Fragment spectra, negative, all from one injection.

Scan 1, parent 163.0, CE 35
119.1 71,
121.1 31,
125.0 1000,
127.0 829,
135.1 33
Tentative composition C6H3Cl2O-. What was isolated is the M+2 isotope of that ion. RT 45.2 min.

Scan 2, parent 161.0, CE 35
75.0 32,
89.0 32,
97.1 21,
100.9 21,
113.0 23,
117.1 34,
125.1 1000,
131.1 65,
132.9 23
Tentative composition C6H3Cl2O-. This scan alone may not settle the call. RT 45.2 min.

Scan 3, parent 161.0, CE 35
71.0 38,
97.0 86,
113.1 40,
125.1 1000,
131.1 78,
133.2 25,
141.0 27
Tentative composition C6H3Cl2O-. This scan alone may not settle the call. RT 45.2 min.

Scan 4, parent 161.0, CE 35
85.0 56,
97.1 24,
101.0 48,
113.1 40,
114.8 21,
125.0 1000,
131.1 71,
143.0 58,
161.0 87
Tentative composition C6H3Cl2O-. This scan alone may not settle the call. RT 45.2 min.

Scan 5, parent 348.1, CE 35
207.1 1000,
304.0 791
[M-H]- of C16H19N3O4S; a weak lead is Ampicillin, CC1(C)SC2C(NC(=O)C(N)c3ccccc3)C(=O)N2C1C(=O)O or something close to it. This scan alone may not settle the call. Estimated probability 0.56. RT 45.3 min.
Candidates for C16H19N3O4S [M-H]-, with the chance of each: Ampicillin, CC1(C)SC2C(NC(=O)C(N)c3ccccc3)C(=O)N2C1C(=O)O (0.56) | CC1(C)SC2CN(NC(=O)Cc3ccccc3)C(=O)N2C1C(=O)O (0.06) | Penicillin T, CC1(C)SC2C(NC(=O)Cc3ccc(N)cc3)C(=O)N2C1C(=O)O (0.06) | cephradine, CC1=C(C(=O)O)N2C(=O)C(NC(=O)C(N)C3=CCC=CC3)C2SC1 (0.04) | other (0.28)

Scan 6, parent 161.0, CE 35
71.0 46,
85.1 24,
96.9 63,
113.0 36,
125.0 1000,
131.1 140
Tentative composition C6H3Cl2O-. This scan alone may not settle the call. RT 45.3 min.

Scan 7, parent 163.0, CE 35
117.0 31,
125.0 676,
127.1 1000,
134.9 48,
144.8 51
Tentative composition C6H3Cl2O-. What was isolated is the M+2 isotope of that ion. RT 45.3 min.

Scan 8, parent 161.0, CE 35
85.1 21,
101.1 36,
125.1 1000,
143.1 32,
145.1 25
Tentative composition C6H3Cl2O-. This scan alone may not settle the call. RT 45.3 min.

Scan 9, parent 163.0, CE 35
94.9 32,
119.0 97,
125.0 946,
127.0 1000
Tentative composition C6H3Cl2O-. What was isolated is the M+2 isotope of that ion. RT 45.3 min.

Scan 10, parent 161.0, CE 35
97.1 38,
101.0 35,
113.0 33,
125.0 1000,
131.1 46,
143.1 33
Tentative composition C6H3Cl2O-. RT 45.4 min.

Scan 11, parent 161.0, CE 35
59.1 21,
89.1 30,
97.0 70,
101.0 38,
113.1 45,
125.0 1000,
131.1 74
Tentative composition C6H3Cl2O-. Possibly formed in the source. RT 45.4 min.

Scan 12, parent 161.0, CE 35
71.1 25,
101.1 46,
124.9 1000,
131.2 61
The ion is C6H3Cl2O-. Possibly formed in the source. RT 45.4 min.

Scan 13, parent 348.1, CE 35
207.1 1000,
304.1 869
[M-H]- of C16H19N3O4S; a weak lead is Ampicillin, CC1(C)SC2C(NC(=O)C(N)c3ccccc3)C(=O)N2C1C(=O)O or something close to it. Estimated probability 0.58. RT 45.4 min.
Candidates for C16H19N3O4S [M-H]-, with the chance of each: Ampicillin, CC1(C)SC2C(NC(=O)C(N)c3ccccc3)C(=O)N2C1C(=O)O (0.35) | other (0.65)

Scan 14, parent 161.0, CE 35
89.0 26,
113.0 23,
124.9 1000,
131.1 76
The ion is C6H3Cl2O-. Possibly formed in the source. RT 45.4 min.

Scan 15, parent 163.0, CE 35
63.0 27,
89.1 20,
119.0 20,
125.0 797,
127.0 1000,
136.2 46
Likely inorganic or metal-containing ion. Estimated probability 0.65. RT 45.5 min.

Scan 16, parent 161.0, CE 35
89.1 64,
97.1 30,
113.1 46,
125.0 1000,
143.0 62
The ion is C6H3Cl2O-. Possibly formed in the source. RT 45.5 min.

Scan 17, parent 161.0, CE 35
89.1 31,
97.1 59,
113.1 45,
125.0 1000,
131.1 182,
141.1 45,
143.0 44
The ion is C6H3Cl2O-. Possibly formed in the source. RT 45.5 min.

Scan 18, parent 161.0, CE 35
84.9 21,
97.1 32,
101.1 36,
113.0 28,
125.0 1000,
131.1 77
Tentative composition C6H3Cl2O-. Possibly formed in the source. RT 45.5 min.

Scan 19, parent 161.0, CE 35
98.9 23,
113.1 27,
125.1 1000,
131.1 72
Tentative composition C6H3Cl2O-. Possibly formed in the source. RT 45.6 min.

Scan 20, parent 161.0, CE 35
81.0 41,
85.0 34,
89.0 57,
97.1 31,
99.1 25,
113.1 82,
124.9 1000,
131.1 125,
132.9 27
Tentative composition C6H3Cl2O-. Possibly formed in the source. RT 45.6 min.

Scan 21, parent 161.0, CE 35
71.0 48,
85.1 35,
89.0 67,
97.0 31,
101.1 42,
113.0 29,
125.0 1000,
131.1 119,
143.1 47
Likely inorganic or metal-containing ion. Possibly formed in the source. Estimated probability 0.80. RT 45.6 min.

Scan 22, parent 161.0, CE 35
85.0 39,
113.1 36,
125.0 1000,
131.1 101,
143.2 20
Tentative composition C6H3Cl2O-. Possibly formed in the source. RT 45.7 min.

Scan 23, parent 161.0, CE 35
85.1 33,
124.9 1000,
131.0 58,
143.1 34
The ion is C6H3Cl2O-. Possibly formed in the source. RT 45.7 min.

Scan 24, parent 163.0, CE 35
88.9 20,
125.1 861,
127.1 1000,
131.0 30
Tentative composition C6H3Cl2O-. What was isolated is the M+2 isotope of that ion. RT 45.7 min.

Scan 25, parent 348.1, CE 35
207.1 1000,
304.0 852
[M-H]- of C16H19N3O4S; a weak lead is Ampicillin, CC1(C)SC2C(NC(=O)C(N)c3ccccc3)C(=O)N2C1C(=O)O or something close to it. This scan alone may not settle the call. Estimated probability 0.68. RT 45.7 min.
Candidates for C16H19N3O4S [M-H]-, with the chance of each: Ampicillin, CC1(C)SC2C(NC(=O)C(N)c3ccccc3)C(=O)N2C1C(=O)O (0.68) | Penicillin T, CC1(C)SC2C(NC(=O)Cc3ccc(N)cc3)C(=O)N2C1C(=O)O (0.03) | other (0.29)

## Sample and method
Listed for the study as a whole: Jatropha curcas, blank sample
Instrument: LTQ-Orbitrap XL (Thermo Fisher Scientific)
Sample: tissue: fruit; isolate: KDRI2022_SE15_JC0004; organism: Jatropha curcas; dev stage: stage 4
Study: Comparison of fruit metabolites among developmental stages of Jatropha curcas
